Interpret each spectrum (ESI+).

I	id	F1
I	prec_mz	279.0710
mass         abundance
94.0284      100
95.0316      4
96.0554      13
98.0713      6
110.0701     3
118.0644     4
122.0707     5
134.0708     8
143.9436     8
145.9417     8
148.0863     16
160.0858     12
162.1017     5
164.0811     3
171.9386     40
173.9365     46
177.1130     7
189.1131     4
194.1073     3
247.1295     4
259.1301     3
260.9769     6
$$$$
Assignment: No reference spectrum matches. No formula scored well. By mass alone: 148.0863 C8H10N3+, 134.0708 C7H8N3+, 98.0713 C4H8N3+, 96.0554 C4H6N3+, 94.0284 C5H4NO+. It comes off at 5.1 min.

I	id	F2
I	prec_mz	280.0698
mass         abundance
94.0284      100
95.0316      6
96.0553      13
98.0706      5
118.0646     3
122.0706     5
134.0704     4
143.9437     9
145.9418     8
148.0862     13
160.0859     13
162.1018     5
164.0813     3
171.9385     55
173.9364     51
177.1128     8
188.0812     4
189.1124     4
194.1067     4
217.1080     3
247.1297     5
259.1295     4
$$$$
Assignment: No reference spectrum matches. No formula scored well. By mass alone: 98.0706 C4H8N3+, 96.0553 C4H6N3+. It comes off at 5.1 min.

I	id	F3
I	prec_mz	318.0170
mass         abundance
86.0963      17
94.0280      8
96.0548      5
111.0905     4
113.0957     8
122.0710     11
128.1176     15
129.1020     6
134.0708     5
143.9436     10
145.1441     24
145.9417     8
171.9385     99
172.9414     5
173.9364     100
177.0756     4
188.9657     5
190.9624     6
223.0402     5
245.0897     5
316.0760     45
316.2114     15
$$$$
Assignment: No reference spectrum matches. No formula scored well. By mass alone: 96.0548 C4H6N3+, 86.0963 C5H12N+. It comes off at 5.1 min.

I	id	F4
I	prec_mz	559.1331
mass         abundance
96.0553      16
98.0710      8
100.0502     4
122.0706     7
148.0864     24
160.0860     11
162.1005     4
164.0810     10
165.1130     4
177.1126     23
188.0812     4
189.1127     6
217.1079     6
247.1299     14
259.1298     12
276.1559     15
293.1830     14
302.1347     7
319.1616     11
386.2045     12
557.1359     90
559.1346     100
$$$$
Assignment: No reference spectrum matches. No formula scored well. By mass alone: 160.0860 C9H10N3+, 148.0864 C8H10N3+, 122.0706 C6H8N3+, 98.0710 C4H8N3+, 96.0553 C4H6N3+. It comes off at 5.1 min.

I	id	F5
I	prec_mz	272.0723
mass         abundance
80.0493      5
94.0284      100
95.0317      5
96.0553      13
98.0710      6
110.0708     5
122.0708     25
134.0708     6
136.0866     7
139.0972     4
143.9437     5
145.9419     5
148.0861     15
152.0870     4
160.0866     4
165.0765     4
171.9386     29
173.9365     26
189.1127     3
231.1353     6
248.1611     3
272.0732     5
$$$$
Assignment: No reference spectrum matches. No formula scored well. It comes off at 5.1 min.

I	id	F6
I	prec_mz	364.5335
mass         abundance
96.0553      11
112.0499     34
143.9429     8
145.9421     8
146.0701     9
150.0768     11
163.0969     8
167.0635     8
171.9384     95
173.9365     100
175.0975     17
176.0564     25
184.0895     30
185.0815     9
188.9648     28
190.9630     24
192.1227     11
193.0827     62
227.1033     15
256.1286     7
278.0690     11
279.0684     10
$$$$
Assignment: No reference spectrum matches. No formula scored well. By mass alone: 112.0499 C4H6N3O+, 96.0553 C4H6N3+. It comes off at 5.1 min.

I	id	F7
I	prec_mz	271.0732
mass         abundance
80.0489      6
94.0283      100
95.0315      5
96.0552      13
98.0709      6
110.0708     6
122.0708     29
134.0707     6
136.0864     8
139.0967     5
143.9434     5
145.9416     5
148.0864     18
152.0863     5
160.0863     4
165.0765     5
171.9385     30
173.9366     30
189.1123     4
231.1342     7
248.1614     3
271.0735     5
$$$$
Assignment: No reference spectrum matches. No formula scored well. By mass alone: 80.0489 C5H6N+. It comes off at 5.2 min.

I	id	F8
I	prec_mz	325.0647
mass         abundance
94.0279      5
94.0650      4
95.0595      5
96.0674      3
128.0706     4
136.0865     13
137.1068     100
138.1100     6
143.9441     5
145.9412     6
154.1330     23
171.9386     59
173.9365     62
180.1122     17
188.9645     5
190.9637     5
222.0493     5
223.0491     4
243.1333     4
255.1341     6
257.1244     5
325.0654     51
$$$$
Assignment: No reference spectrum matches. No formula scored well. By mass alone: 95.0595 C5H7N2+. It comes off at 5.2 min.

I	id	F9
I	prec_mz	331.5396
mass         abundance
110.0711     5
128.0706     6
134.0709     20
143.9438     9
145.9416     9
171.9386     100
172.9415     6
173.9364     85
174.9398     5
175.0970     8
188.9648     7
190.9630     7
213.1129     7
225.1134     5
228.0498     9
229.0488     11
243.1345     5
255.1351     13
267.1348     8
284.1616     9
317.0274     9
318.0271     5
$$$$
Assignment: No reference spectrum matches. No formula scored well. By mass alone: 128.0706 C6H10NO2+. It comes off at 5.2 min.

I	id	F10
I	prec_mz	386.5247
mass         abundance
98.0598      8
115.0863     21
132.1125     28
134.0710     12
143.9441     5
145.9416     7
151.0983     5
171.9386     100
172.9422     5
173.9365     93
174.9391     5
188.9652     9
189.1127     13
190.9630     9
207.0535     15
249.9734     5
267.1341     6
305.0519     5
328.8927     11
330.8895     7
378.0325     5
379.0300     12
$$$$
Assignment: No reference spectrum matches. No formula scored well. By mass alone: 134.0710 C7H8N3+, 132.1125 C5H14N3O+, 115.0863 C5H11N2O+, 98.0598 C5H8NO+. It comes off at 5.3 min.

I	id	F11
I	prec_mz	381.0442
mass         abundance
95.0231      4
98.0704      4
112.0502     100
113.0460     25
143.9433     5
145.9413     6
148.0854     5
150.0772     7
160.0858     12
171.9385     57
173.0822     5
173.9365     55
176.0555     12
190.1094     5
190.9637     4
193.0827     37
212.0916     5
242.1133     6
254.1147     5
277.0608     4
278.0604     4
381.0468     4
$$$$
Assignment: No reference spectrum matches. No formula scored well. By mass alone: 150.0772 C6H8N5+, 112.0502 C4H6N3O+. It comes off at 5.3 min.

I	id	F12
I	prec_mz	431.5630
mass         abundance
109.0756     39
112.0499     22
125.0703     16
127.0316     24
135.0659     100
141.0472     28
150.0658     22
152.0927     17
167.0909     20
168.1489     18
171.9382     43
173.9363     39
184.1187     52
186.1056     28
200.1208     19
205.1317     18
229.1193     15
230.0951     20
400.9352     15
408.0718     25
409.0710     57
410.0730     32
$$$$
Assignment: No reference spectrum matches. No formula scored well. By mass alone: 168.1489 C9H18N3+, 152.0927 C6H10N5+, 112.0499 C4H6N3O+, 109.0756 C6H9N2+. It comes off at 5.3 min.

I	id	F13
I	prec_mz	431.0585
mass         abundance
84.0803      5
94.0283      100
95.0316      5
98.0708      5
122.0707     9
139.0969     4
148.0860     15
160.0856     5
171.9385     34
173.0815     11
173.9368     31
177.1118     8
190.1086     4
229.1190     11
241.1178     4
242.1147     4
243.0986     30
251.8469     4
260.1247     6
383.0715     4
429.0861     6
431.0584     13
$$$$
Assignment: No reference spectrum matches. No formula scored well. By mass alone: 148.0860 C8H10N3+, 122.0707 C6H8N3+, 98.0708 C4H8N3+. It comes off at 6.2 min.

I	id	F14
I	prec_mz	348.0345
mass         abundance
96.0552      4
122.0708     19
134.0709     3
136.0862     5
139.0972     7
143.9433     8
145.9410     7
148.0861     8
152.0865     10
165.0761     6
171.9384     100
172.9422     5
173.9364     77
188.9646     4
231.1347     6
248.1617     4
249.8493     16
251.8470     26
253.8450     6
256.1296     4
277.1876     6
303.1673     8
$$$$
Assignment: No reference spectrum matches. No formula scored well. By mass alone: 139.0972 C6H11N4+, 122.0708 C6H8N3+. It comes off at 6.2 min.

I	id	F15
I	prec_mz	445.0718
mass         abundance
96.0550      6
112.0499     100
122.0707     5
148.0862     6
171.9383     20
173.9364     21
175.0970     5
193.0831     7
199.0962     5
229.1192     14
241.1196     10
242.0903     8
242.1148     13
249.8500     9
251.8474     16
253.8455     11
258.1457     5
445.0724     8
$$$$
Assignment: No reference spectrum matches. No formula scored well. By mass alone: 148.0862 C8H10N3+, 122.0707 C6H8N3+, 112.0499 C4H6N3O+, 96.0550 C4H6N3+. It comes off at 6.3 min.

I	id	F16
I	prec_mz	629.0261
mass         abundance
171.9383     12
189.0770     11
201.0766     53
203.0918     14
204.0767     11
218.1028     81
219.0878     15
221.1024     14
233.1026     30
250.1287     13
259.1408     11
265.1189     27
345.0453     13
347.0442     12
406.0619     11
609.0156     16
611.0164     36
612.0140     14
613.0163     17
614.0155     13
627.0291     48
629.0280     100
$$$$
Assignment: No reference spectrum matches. No formula scored well. Mass differences fit H2O to 611.0164. It comes off at 6.4 min.

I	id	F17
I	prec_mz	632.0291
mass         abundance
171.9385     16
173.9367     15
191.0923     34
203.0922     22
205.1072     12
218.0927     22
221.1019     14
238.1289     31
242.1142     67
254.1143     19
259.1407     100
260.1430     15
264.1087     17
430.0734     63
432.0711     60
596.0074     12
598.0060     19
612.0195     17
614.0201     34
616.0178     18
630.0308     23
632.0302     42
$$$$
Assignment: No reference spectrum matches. No formula scored well. Mass differences fit H2O to 614.0201, 2 H2O to 596.0074. It comes off at 6.5 min.

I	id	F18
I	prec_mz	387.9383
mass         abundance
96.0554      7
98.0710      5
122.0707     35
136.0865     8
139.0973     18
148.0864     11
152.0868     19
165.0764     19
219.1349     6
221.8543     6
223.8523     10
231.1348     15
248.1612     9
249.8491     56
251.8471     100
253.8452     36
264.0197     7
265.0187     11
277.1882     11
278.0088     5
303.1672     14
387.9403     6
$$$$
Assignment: Best ion formula, uncertain: C11H12Br2N5O+. It comes off at 6.5 min.

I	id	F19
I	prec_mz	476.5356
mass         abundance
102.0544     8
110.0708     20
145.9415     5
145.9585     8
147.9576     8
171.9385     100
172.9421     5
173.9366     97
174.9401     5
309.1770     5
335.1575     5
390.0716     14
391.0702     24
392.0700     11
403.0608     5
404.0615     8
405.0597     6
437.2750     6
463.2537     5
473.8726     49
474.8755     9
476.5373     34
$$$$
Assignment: Reads as inorganic or metal-containing ion. Estimated probability 0.80. It comes off at 6.6 min.

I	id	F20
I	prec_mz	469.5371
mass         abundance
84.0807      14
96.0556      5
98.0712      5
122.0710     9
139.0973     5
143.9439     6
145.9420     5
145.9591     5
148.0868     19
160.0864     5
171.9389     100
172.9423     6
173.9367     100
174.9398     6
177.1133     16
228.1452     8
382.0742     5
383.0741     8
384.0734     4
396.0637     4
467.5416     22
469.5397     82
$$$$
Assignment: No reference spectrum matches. No formula scored well. By mass alone: 160.0864 C9H10N3+, 148.0868 C8H10N3+, 122.0710 C6H8N3+, 98.0712 C4H8N3+, 84.0807 C5H10N+. It comes off at 6.6 min.

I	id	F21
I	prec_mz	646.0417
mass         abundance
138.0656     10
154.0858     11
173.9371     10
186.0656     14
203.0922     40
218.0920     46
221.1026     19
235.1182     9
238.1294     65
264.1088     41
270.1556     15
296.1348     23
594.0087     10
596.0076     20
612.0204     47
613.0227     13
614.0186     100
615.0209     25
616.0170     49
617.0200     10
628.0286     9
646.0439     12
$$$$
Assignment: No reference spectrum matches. No formula scored well. By mass alone: 138.0656 C6H8N3O+. It comes off at 6.6 min.

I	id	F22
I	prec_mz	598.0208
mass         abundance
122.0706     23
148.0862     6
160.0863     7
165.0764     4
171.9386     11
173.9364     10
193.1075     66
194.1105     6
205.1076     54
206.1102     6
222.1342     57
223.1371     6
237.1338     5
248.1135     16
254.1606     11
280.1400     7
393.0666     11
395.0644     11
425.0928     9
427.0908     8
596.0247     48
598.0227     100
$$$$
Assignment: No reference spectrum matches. No formula scored well. By mass alone: 160.0863 C9H10N3+, 148.0862 C8H10N3+, 122.0706 C6H8N3+. It comes off at 6.7 min.

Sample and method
Source: Agelas (sponge)
This injection: extract: dichloromethane-methanol (1:1); method: C18 reversed phase, positive ESI, Bruker ImpactII Qq-TOF; material: frozen sponge tissue; setting: Solomon Islands
Project: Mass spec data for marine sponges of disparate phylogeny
